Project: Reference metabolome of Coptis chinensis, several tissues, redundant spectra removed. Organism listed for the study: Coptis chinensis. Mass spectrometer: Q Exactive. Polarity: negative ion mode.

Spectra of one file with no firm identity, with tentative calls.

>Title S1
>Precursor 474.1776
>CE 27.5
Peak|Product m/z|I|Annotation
1|71.0138|9|C3H3O2-
2|72.9931|1|
3|89.0244|1|
4|115.0036|44|C4H3O4-
5|133.0144|100|C4H5O5-
6|310.1096|1|
7|325.1312|2|
8|340.1557|3|
$$$$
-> Ion formula probably C24H28NO9-. (p = 0.58)

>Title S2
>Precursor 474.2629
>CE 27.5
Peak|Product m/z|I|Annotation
1|78.9590|100|O3P-
2|96.9696|10|H2O4P-
3|152.9957|33|C3H6O5P-
4|171.0064|42|C3H8O6P-
5|400.2265|3|
6|474.2630|89|C23H41NO7P- (precursor)
$$$$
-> [M-H]- of C23H42NO7P; a weak lead is GP-NAE 18:3, CCC=CCC=CCC=CCCCCCCCC(=O)NCCOP(=O)(O)OCC(O)CO or something close to it. (p = 0.58).
Possible structures for C23H42NO7P [M-H]- (probability): 58% GP-NAE 18:3, CCC=CCC=CCC=CCCCCCCCC(=O)NCCOP(=O)(O)OCC(O)CO | 6% CCC=CCC=CCC=CCCCCCCCC(=O)C(CN)OP(=O)(O)OCC(O)CO | 36% none of these

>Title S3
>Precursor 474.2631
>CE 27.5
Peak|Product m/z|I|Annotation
1|59.0138|4|
2|78.9591|100|O3P-
3|96.9696|9|H2O4P-
4|152.9959|25|C3H6O5P-
5|171.0065|39|C3H8O6P-
6|400.2272|2|
7|474.2633|79|C23H41NO7P- (precursor)
$$$$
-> [M-H]- of C23H42NO7P; a weak lead is GP-NAE 18:3, CCC=CCC=CCC=CCCCCCCCC(=O)NCCOP(=O)(O)OCC(O)CO or something close to it. Likely class: Glycerophospholipids. (p = 0.58).
Possible structures for C23H42NO7P [M-H]- (probability): 58% GP-NAE 18:3, CCC=CCC=CCC=CCCCCCCCC(=O)NCCOP(=O)(O)OCC(O)CO | 6% CCC=CCC=CCC=CCCCCCCCC(=O)C(CN)OP(=O)(O)OCC(O)CO | 36% none of these

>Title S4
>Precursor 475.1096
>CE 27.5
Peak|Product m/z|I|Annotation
1|59.0138|6|C2H3O2-
2|71.0138|11|C3H3O2-
3|72.9931|9|C2HO3-
4|85.0292|1|
5|89.0241|5|C3H5O3-
6|96.9600|2|
7|96.9696|2|
8|99.9260|1|
9|115.0036|42|C4H3O4-
10|115.9207|2|
11|116.9287|1|
12|123.0451|2|
13|133.0143|100|C4H5O5-
14|135.0455|2|
15|163.0397|1|
16|167.0347|5|C8H7O4-
17|179.0348|8|C9H7O4-
18|197.0455|13|C9H9O5-
19|240.8474|1|
20|253.0731|2|
21|301.6717|1|
22|355.3570|1|
23|359.0990|2|
$$$$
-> Ion formula probably C19H23O14-. (p = 0.66)

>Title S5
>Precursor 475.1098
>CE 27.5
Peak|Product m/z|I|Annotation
1|71.0138|10|C3H3O2-
2|72.9931|2|
3|89.0244|2|
4|96.9692|1|
5|115.0036|39|C4H3O4-
6|133.0143|100|C4H5O5-
7|162.0560|49|
8|163.0598|26|
9|270.1131|6|
10|271.1171|14|
11|427.2370|1|
$$$$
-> Ion formula probably C19H23O14-. (p = 0.66)

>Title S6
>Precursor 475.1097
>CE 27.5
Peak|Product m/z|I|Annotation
1|59.0137|2|
2|71.0138|10|C3H3O2-
3|72.9930|2|
4|77.9982|1|
5|89.0246|4|
6|99.0088|5|C4H3O3-
7|101.0246|1|
8|113.0241|2|
9|115.0037|36|C4H3O4-
10|116.0067|1|
11|133.0143|100|C4H5O5-
12|134.0182|2|
13|163.0399|5|C9H7O3-
14|205.0880|1|
15|325.1296|1|
$$$$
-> Ion formula probably C19H23O14-. (p = 0.66)

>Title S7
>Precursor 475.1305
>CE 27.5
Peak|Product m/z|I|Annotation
1|71.0138|8|C3H3O2-
2|72.9930|6|C2HO3-
3|89.0244|2|
4|103.0400|5|C4H7O3-
5|115.0035|34|C4H3O4-
6|131.0461|5|
7|132.0299|1|
8|133.0142|100|C4H5O5-
9|133.0506|19|C5H9O4-
10|135.0449|1|
11|179.0349|7|C9H7O4-
12|191.0558|4|
13|197.0456|15|C9H9O5-
14|359.0984|8|C15H19O10-
15|381.0618|1|
$$$$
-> Ion formula probably C16H27O16-. (p = 0.51)

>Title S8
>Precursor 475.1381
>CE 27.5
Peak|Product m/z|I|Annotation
1|59.0138|46|C2H3O2-
2|71.0137|9|C3H3O2-
3|73.0295|1|
4|85.0295|3|
5|89.0244|9|C3H5O3-
6|101.0244|8|C4H5O3-
7|113.0244|5|C5H5O3-
8|119.0353|1|
9|133.0297|4|
10|134.0374|7|
11|136.0166|2|
12|137.0239|2|
13|147.0454|1|
14|148.0527|2|
15|149.0610|2|
16|153.0556|2|
17|160.0165|18|
18|175.0400|78|C10H7O3-
19|177.0199|1|
20|192.0434|2|
21|193.0508|12|C10H9O4-
22|229.1442|4|C12H21O4-
23|235.0108|1|
24|329.1442|1|
25|415.2355|4|
26|424.1826|1|
27|439.1615|100|C21H27O10-
$$$$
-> Ion formula probably C21H28ClO10-. (p = 0.87)

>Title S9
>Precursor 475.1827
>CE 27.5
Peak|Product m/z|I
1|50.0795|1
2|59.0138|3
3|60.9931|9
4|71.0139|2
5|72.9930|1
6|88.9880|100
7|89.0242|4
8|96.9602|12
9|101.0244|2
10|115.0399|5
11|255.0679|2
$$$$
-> Tentative formulas, best first: C22H35O7S2- 0.08.

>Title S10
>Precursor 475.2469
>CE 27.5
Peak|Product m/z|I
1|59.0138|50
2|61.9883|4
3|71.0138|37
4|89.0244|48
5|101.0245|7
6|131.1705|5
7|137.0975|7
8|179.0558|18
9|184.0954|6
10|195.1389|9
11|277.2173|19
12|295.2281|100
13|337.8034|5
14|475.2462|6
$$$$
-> Tentative formulas, best first: C23H40O8P- 0.87. Top candidate: [M-H]- of C23H41O8P. If C23H40O8P-: main product ions: 295.2281 C18H31O3-, 277.2173 C18H29O2-, 195.1389 C12H19O2-, 137.0975 C9H13O-, 101.0245 C4H5O3-, 89.0244 C3H5O3-, 71.0138 C3H3O2-, 59.0138 C2H3O2-.

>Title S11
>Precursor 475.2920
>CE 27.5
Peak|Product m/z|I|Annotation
1|59.0138|88|C2H3O2-
2|71.0139|67|C3H3O2-
3|89.0244|100|C3H5O3-
4|101.0246|16|C4H5O3-
5|113.0245|17|C5H5O3-
6|119.0347|10|C4H7O4-
7|129.0314|7|
8|134.8860|6|
9|161.0460|8|C6H9O5-
10|179.0562|50|C6H11O6-
11|256.8779|7|
12|277.2179|34|C18H29O2-
13|295.2283|74|C18H31O3-
$$$$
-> Ion formula probably C24H43O9-. (p = 0.68)

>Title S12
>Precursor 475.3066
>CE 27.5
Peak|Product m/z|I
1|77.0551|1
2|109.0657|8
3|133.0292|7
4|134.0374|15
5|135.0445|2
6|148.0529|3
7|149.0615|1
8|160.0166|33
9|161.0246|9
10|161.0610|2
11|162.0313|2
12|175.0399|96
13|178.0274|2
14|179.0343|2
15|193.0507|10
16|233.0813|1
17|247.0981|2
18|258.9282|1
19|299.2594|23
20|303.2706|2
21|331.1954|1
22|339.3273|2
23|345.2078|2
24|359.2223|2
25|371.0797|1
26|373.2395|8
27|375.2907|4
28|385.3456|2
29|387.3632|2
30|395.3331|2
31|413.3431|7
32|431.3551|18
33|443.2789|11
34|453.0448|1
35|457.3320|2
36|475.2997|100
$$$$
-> Tentative formulas, best first: C28H43O6- 0.78. Top candidate: [M-H]- of C28H44O6. If C28H43O6-: fragments: 443.2789 C27H39O5-, 375.2907 C24H39O3-, 373.2395 C23H33O4-, 299.2594 C18H35O3-, 193.0507 C10H9O4-, 175.0399 C10H7O3-, 161.0246 C9H5O3-, 133.0292 C8H5O2-, 109.0657 C7H9O-.

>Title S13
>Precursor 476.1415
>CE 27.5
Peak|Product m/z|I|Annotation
1|59.0138|63|C2H3O2-
2|71.0136|100|C3H3O2-
3|85.0294|28|C4H5O2-
4|92.9604|14|
5|113.0244|57|C5H5O3-
6|121.8889|13|
7|140.0759|15|
8|246.7413|13|
9|410.3369|14|
10|476.1399|14|C19H26NO13- (precursor)
$$$$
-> Ion formula probably C19H26NO13-. (p = 0.78)

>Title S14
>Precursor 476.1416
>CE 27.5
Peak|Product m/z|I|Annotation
1|59.0138|22|C2H3O2-
2|71.0139|7|C3H3O2-
3|73.0294|2|
4|85.0296|7|C4H5O2-
5|89.0243|2|
6|95.0502|6|C6H7O-
7|97.0291|2|
8|97.0660|3|
9|101.0245|2|
10|107.0505|8|C7H7O-
11|109.0293|2|
12|111.0449|2|
13|113.0242|6|C5H5O3-
14|115.0399|2|
15|123.0453|3|
16|125.0608|61|C7H9O2-
17|137.0606|2|
18|139.0400|3|
19|149.0610|2|
20|151.0397|2|
21|161.0459|2|
22|169.0506|100|C8H9O4-
23|181.0498|2|
24|205.0872|3|
25|211.0613|3|
26|223.0977|2|
27|234.7813|2|
28|249.0751|12|
29|265.1088|3|
30|267.0869|18|C13H15O6-
31|281.1039|2|
32|309.0985|19|C15H17O7-
33|339.1105|3|
34|416.2379|9|
35|458.3991|2|
36|468.7508|2|
$$$$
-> Ion formula probably C19H26NO13-. (p = 0.65)

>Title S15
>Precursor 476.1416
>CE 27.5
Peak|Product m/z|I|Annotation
1|59.0138|22|C2H3O2-
2|71.0139|7|C3H3O2-
3|73.0294|2|
4|85.0296|7|C4H5O2-
5|89.0243|2|
6|95.0502|6|C6H7O-
7|97.0291|2|
8|97.0660|3|
9|101.0245|2|
10|107.0505|8|C7H7O-
11|109.0293|2|
12|111.0449|2|
13|113.0242|6|C5H5O3-
14|115.0399|2|
15|123.0453|3|
16|125.0608|61|C7H9O2-
17|137.0606|2|
18|139.0400|3|
19|149.0610|2|
20|151.0397|2|
21|161.0459|2|
22|169.0506|100|C8H9O4-
23|181.0498|2|
24|205.0872|3|
25|211.0613|3|
26|223.0977|2|
27|234.7813|2|
28|249.0751|12|
29|265.1088|3|
30|267.0869|18|C13H15O6-
31|281.1039|2|
32|309.0985|19|C15H17O7-
33|339.1105|3|
34|416.2379|9|
35|458.3991|2|
36|468.7508|2|
$$$$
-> Ion formula probably C19H26NO13-. (p = 0.65)

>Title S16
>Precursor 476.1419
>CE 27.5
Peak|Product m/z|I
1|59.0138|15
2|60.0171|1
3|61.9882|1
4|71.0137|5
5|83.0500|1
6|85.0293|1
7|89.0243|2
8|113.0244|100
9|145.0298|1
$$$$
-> Tentative formulas, best first: C19H26NO13- 0.72; C20H30NO8S2- 0.11. If C19H26NO13-: fragment formulas: 113.0244 C5H5O3-, 71.0137 C3H3O2-, 59.0138 C2H3O2-.
